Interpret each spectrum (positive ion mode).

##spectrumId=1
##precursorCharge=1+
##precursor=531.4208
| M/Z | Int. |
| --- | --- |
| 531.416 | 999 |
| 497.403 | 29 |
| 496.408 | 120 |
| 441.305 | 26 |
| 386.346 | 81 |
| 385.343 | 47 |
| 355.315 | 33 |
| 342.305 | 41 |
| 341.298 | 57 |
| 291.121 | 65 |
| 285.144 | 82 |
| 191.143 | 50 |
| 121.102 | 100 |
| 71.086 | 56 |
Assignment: Small ions: 121.102 C9H13+, 71.086 C5H11+. RT = 5.3 min

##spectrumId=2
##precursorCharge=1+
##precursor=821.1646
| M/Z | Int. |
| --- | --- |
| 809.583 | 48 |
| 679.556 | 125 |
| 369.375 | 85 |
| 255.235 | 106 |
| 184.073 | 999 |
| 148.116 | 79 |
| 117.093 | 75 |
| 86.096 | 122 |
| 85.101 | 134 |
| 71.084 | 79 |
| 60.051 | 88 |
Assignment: Small ions: 86.096 C5H12N+, 85.101 C6H13+. RT = 6.6 min

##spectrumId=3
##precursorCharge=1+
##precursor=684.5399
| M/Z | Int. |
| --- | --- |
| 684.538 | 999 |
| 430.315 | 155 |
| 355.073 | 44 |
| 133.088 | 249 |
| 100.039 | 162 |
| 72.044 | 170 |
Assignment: Small ions: 100.039 C4H6NO2+, 72.044 C3H6NO+. Formula candidates: C39H75NO6P+ (100% of fragment height). RT = 6.2 min

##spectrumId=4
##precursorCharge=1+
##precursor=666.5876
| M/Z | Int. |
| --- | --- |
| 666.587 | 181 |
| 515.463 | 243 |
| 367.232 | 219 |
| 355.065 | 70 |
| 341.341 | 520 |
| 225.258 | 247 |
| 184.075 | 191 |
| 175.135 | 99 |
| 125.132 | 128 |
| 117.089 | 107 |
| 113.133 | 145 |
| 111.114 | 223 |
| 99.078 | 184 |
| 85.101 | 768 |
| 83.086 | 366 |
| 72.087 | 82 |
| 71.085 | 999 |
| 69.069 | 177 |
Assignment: Small ions: 125.132 C9H17+, 113.133 C8H17+, 85.101 C6H13+, 83.086 C6H11+, 71.085 C5H11+, 69.069 C5H9+. RT = 5.8 min

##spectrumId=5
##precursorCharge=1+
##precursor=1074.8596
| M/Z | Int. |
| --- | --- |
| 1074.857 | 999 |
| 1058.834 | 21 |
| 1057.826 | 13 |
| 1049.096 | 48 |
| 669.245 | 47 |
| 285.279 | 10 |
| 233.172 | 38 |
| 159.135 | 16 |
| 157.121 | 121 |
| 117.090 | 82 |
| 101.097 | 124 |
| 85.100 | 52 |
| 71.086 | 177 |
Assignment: Small ions: 101.097 C6H13O+, 85.100 C6H13+, 71.086 C5H11+. RT = 5.5 min

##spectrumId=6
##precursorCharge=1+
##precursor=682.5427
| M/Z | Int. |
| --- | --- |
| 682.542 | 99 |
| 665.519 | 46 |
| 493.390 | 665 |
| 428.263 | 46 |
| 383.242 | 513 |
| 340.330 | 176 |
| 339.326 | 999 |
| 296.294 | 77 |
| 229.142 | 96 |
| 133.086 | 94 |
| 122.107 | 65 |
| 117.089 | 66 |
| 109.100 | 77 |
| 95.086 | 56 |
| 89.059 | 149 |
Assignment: Small ions: 95.086 C7H11+, 89.059 C4H9O2+. Formula candidates: C38H72N3O7+ (78% of fragment height). RT = 5.2 min

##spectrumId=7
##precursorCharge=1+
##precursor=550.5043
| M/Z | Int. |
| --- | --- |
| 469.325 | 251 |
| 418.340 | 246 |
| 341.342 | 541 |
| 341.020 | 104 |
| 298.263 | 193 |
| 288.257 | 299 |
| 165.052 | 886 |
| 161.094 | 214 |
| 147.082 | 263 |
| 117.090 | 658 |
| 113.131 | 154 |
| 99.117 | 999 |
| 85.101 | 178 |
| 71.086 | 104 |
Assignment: Small ions: 99.117 C7H15+, 85.101 C6H13+, 71.086 C5H11+. RT = 5.7 min

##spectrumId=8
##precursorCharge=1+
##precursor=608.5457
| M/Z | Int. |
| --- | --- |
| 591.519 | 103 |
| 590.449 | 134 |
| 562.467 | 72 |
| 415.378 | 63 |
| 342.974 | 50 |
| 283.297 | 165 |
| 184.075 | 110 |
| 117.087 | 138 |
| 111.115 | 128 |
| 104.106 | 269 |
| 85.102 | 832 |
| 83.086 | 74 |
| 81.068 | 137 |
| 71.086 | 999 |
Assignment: Small ions: 104.106 C5H14NO+, 83.086 C6H11+, 71.086 C5H11+. RT = 5.8 min

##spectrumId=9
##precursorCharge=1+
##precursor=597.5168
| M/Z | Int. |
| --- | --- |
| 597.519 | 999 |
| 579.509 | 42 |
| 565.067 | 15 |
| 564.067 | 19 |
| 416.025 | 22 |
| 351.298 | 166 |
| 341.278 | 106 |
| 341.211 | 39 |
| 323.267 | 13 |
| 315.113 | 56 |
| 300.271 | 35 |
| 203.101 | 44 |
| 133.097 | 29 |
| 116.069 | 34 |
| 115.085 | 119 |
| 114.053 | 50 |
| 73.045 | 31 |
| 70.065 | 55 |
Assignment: Small ions: 133.097 C5H13N2O2+, 116.069 C5H10NO2+, 70.065 C4H8N+. RT = 5.9 min

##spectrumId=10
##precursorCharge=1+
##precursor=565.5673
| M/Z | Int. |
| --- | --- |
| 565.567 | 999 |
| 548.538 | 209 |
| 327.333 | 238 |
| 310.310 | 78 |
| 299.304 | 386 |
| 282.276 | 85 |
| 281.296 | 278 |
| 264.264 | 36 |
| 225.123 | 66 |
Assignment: [M+H]+ of C36H72N2O2; a weak lead is N-[2-(hexadecanoylamino)ethyl]octadecanamide, CCCCCCCCCCCCCCCCCC(=O)NCCNC(=O)CCCCCCCCCCCCCCC or something close to it. This scan alone may not settle the call. RT = 6.9 min.
Possible structures for C36H72N2O2 [M+H]+ (probability): 0.69 N-[2-(hexadecanoylamino)ethyl]octadecanamide, CCCCCCCCCCCCCCCCCC(=O)NCCNC(=O)CCCCCCCCCCCCCCC; 0.31 not listed
Peaks: 281.296 C18H37N2+; 299.304 C18H39N2O+; 310.310 C20H40NO+; 548.538 C36H70NO2+ (loss of NH3); 565.567 precursor

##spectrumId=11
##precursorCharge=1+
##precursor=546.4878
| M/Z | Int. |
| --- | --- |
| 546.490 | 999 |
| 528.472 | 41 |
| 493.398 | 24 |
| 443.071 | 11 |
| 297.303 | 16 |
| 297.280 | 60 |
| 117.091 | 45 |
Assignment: Mass differences fit H2O to 528.472. Small ions: 117.091 C6H13O2+. RT = 5.8 min

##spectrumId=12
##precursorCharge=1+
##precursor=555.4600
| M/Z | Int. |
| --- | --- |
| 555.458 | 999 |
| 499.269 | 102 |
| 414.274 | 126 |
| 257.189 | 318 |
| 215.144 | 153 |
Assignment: Tentative composition C40H59O+. RT = 5.8 min.
Possible structures for C40H58O [M+H]+ (probability): 0.18 CC(C#CC1=C(C)CC(O)CC1(C)C)=CC=CC(C)=CCCC=C(C)CCC=C(C)C=CC1=C(C)CCCC1(C)C; 0.05 CC(C)=CCCC(C)=CC=CC(C)=CCCC(C)=CCCC=C(C)C=CC=C(C)C=CC1=C(C)C(=O)CCC1(C)C; 0.04 3-Hydroxy-beta-zeacarotene/ 3-OH-beta-Zeacarotene, CC(C)=CCCC(C)=CCCC(C)=CC=CC(C)=CC=CC=C(C)C=CC=C(C)C=CC1=C(C)CC(O)CC1(C)C; 0.73 not listed
Peaks: 215.144 C15H19O+; 257.189 C18H25O+; 555.458 precursor

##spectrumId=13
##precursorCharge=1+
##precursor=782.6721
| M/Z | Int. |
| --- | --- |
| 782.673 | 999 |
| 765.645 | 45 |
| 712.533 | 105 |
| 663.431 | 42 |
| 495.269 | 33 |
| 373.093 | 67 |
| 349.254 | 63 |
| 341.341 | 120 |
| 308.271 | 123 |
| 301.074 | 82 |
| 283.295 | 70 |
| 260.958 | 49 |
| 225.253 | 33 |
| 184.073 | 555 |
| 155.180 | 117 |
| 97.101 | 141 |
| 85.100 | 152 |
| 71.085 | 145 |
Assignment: Small ions: 155.180 C11H23+, 97.101 C7H13+, 71.085 C5H11+. RT = 6.0 min

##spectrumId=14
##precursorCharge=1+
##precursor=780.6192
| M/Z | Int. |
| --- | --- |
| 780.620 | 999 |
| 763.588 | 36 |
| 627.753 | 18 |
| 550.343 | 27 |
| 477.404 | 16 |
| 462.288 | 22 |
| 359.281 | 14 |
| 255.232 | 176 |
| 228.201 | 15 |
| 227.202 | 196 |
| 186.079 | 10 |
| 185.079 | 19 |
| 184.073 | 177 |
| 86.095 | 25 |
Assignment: Mass differences fit NH3 to 763.588. Small ions: 86.095 C5H12N+. RT = 5.7 min

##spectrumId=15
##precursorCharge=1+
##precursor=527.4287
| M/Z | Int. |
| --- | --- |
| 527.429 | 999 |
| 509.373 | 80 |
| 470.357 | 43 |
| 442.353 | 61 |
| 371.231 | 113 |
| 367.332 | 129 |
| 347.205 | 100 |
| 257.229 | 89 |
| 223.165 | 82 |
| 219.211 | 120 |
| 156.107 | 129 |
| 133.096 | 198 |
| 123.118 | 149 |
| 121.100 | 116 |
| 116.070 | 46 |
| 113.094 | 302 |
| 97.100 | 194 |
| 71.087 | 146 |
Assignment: Small ions: 133.096 C5H13N2O2+, 123.118 C9H15+, 116.070 C5H10NO2+, 97.100 C7H13+. RT = 5.3 min

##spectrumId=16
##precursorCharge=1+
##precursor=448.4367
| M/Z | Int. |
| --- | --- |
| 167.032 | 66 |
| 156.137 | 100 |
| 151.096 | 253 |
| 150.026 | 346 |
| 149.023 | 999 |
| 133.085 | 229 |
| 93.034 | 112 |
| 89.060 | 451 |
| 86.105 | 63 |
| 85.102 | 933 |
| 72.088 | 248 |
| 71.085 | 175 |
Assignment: Small ions: 93.034 C6H5O+, 89.060 C4H9O2+, 85.102 C6H13+, 71.085 C5H11+. RT = 5.8 min

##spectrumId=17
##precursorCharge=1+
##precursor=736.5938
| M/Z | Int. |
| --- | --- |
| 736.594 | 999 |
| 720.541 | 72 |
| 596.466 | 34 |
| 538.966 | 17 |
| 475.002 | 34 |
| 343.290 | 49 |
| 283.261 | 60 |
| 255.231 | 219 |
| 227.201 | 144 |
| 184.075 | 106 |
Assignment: Formula candidates: C47H78NO5+ (67% of fragment height). Assuming C47H78NO5+: assigned ions: 596.466 C38H62NO4+, 283.261 C18H35O2+, 255.231 C16H31O2+, 227.201 C14H27O2+, 184.075 C12H10NO+. RT = 5.8 min

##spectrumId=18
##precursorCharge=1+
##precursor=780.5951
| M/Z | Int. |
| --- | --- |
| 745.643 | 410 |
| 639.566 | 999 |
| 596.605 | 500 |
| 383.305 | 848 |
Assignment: Tentative composition C45H83NO7P+. Class: Glycerophospholipids. RT = 6.8 min

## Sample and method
MS platform: 6560 Q-TOF LC/MS
Study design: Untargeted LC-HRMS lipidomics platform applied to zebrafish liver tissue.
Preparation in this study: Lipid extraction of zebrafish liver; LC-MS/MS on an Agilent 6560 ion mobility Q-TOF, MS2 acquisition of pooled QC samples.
Run details: run type: pooled QC
Title: Lipidomics of zebrafish liver tissues
Tags: lipidomics
MassIVE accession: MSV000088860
